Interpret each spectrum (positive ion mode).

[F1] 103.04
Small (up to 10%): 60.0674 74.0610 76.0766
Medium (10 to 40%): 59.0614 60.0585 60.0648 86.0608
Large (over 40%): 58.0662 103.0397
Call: No confident formula. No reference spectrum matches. Eluted at 137 s.

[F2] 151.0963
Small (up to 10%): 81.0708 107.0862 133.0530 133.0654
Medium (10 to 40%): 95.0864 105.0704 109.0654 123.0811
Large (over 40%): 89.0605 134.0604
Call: Fragments with one fitting formula: 89.0605 C4H9O2+. Often a marker: 89.0605 (polyethylene glycol unit); isomers are possible. No confident formula. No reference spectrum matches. Eluted at 138 s.

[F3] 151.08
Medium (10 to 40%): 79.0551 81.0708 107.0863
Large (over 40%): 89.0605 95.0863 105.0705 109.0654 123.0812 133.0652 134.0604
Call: Fragments with one fitting formula: 89.0605 C4H9O2+. Often a marker: 89.0605 (polyethylene glycol unit); isomers are possible. No confident formula. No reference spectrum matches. Eluted at 141 s.

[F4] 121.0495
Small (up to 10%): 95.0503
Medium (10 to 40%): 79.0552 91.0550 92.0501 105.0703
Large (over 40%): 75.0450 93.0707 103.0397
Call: Fragments with one fitting formula: 103.0397 C4H7O3+, 75.0450 C3H7O2+. No confident formula. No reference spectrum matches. Eluted at 142 s.

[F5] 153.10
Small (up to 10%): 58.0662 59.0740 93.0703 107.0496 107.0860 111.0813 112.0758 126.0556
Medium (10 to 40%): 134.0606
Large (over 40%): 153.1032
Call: Fragments with one fitting formula: 58.0662 C3H8N+. No confident formula. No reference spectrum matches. Eluted at 142 s.

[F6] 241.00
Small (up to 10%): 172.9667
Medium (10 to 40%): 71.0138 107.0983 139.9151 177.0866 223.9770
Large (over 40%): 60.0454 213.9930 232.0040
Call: Fragments with one fitting formula: 71.0138 C3H3O2+. No confident formula. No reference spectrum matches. Eluted at 143 s.

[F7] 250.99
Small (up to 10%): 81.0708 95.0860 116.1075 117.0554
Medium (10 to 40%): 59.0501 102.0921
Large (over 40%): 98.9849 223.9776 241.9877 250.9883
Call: Reads as inorganic or metal-containing ion. A better scan would help confirm this. (p = 0.77). Eluted at 143 s.

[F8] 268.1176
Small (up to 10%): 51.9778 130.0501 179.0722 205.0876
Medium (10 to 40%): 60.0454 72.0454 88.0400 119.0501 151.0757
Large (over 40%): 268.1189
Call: Fragments with one fitting formula: 130.0501 C5H8NO3+, 88.0400 C3H6NO2+, 72.0454 C3H6NO+, 60.0454 C2H6NO+. No confident formula. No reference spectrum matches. Eluted at 144 s.

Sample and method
Species: Rhodospirillales_bacterium
Mass spectrometer: Q Exactive
Study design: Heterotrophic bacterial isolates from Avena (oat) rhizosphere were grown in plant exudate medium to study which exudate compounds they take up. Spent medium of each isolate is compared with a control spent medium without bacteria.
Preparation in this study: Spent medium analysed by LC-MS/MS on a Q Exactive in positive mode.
Run details: treatment: bacterial isolate incubation in plant exudates; material: spent medium; method: Q Exactive, positive mode, LC-MS/MS; strain: URHD0017
Study: Avena isolates exudates uptake
MassIVE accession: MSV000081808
